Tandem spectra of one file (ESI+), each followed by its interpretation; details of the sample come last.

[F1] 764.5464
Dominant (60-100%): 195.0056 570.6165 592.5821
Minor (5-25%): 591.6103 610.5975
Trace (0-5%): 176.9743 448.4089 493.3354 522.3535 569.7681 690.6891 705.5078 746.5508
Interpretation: Ion formula probably C40H79NO10P+. Retention time: 16.2 min.
Peak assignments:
- 195.0056: C5H8O6P+

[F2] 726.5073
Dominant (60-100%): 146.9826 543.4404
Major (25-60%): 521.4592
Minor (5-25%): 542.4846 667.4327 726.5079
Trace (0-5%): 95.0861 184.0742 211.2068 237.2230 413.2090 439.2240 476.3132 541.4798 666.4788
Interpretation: C38H74NNaO8P+; most likely C38H74NO8P as [M+Na]+. No structure assigned. Likely class: Glycerophospholipids. (p = 0.87). Retention time: 16.5 min.
Peak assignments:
- 726.5079: precursor
- 667.4327: C35H65NaO8P+ (C3H9N lost)
- 543.4404: C33H60NaO4+ (C5H14NO4P lost)
- 521.4592: C33H61O4+
- 146.9826: C2H5NaO4P+

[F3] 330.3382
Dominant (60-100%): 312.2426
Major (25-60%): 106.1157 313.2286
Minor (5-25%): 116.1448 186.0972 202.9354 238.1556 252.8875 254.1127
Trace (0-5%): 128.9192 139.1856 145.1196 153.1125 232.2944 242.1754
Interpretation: Ion formula probably C20H44NO2+. Some main peaks are unassigned, so the spectrum may be mixed. Retention time: 16.3 min.

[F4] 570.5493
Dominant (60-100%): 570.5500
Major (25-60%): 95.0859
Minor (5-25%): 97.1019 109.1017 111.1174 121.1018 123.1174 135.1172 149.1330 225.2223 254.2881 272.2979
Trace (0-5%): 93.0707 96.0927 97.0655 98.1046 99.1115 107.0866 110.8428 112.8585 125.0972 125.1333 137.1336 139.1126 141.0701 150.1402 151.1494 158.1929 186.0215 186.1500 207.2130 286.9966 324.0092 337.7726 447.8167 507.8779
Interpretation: Ion formula probably C35H72NO4+. A better scan would help confirm this. (p = 0.59). Retention time: 16.5 min.
Peak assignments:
- 570.5500: precursor
- 225.2223: C15H29O+
- 151.1494: C11H19+
- 149.1330: C11H17+
- 139.1126: C9H15O+
- 137.1336: C10H17+
- 135.1172: C10H15+
- 125.1333: C9H17+
- 123.1174: C9H15+
- 121.1018: C9H13+
- 111.1174: C8H15+
- 109.1017: C8H13+
- 107.0866: C8H11+
- 97.1019: C7H13+
- 97.0655: C6H9O+
- 95.0859: C7H11+
- 93.0707: C7H9+

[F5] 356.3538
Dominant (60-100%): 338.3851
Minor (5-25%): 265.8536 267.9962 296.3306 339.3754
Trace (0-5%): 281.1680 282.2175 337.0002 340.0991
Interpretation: The ion is C22H46NO2+. Some main peaks are unassigned, so the spectrum may be mixed. Retention time: 16.3 min.

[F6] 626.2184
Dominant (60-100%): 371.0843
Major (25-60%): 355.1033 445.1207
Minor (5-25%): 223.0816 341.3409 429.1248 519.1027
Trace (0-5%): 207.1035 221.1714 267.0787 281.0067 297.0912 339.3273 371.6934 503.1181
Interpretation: Reads as siloxane background ion. A better scan would help confirm this. (p = 0.93). Retention time: 16.4 min.

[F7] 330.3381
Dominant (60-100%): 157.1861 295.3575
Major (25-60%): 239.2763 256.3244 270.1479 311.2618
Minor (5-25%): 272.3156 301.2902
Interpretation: Ion formula probably C20H44NO2+. Some main peaks are unassigned, so the spectrum may be mixed. Retention time: 16.5 min.

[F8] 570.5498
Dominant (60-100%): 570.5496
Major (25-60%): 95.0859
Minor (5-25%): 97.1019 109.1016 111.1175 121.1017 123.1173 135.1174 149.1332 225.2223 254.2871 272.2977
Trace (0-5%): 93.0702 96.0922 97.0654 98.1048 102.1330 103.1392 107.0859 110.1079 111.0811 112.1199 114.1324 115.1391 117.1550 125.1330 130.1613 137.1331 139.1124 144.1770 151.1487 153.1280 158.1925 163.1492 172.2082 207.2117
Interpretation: Fragments with one fitting formula: 163.1492 C12H19+, 153.1280 C10H17O+, 151.1487 C11H19+, 149.1332 C11H17+, 137.1331 C10H17+, 135.1174 C10H15+, 125.1330 C9H17+, 123.1173 C9H15+, 121.1017 C9H13+, 111.1175 C8H15+, 109.1016 C8H13+, 107.0859 C8H11+, 97.1019 C7H13+, 95.0859 C7H11+, 93.0702 C7H9+. Retention time: 16.3 min.

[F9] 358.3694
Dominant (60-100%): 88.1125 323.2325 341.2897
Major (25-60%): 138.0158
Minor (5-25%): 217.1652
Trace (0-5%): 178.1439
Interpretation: Ion formula probably C22H48NO2+. Some main peaks are unassigned, so the spectrum may be mixed. Retention time: 16.5 min.

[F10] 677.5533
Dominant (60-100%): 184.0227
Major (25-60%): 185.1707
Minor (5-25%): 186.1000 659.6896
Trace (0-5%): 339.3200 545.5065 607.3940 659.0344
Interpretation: Ion formula probably C45H73O4+. A better scan would help confirm this. Some main peaks are unassigned, so the spectrum may be mixed. Retention time: 16.2 min.

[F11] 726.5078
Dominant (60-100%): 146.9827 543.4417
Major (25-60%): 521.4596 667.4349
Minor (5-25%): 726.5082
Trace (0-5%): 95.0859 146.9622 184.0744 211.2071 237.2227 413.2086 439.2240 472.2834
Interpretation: C38H74NNaO8P+; most likely C38H74NO8P as [M+Na]+. No structure assigned. (p = 0.87). Retention time: 16.4 min.
Peak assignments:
- 726.5082: precursor
- 667.4349: C35H65NaO8P+ (C3H9N lost)
- 521.4596: C33H61O4+
- 146.9827: C2H5NaO4P+

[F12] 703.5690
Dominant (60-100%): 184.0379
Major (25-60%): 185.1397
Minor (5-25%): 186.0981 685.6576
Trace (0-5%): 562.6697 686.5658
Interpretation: Ion formula probably C47H75O4+. A better scan would help confirm this. Some main peaks are unassigned, so the spectrum may be mixed. Retention time: 16.5 min.

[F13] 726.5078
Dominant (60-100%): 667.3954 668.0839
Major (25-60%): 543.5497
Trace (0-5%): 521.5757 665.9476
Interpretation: Ion formula probably C38H74NNaO8P+. A better scan would help confirm this. Some main peaks are unassigned, so the spectrum may be mixed. Retention time: 16.4 min.

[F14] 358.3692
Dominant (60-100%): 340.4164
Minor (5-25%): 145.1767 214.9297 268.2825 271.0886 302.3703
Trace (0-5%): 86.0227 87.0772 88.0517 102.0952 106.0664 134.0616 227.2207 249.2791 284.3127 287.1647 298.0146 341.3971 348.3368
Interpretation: Ion formula probably C22H48NO2+. Retention time: 16.2 min.

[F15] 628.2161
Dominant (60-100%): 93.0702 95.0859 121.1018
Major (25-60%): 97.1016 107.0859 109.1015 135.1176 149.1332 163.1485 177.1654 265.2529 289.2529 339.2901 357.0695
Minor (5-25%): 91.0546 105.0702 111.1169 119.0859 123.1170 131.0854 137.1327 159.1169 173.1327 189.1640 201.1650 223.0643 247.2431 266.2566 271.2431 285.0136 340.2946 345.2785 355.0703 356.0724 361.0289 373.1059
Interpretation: Fragments with one fitting formula: 173.1327 C13H17+, 163.1485 C12H19+, 149.1332 C11H17+, 137.1327 C10H17+, 135.1176 C10H15+, 123.1170 C9H15+, 121.1018 C9H13+, 119.0859 C9H11+, 111.1169 C8H15+, 109.1015 C8H13+, 107.0859 C8H11+, 105.0702 C8H9+, 97.1016 C7H13+, 95.0859 C7H11+, 93.0702 C7H9+, 91.0546 C7H7+. Retention time: 16.4 min.

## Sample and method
Sample origin: Homo sapiens
MS platform: LTQ Orbitrap Velos
Study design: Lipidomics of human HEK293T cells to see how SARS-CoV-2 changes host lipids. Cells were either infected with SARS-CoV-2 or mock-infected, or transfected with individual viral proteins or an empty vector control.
Material: cells
Strain: HEK293T
Time: 48 h
Data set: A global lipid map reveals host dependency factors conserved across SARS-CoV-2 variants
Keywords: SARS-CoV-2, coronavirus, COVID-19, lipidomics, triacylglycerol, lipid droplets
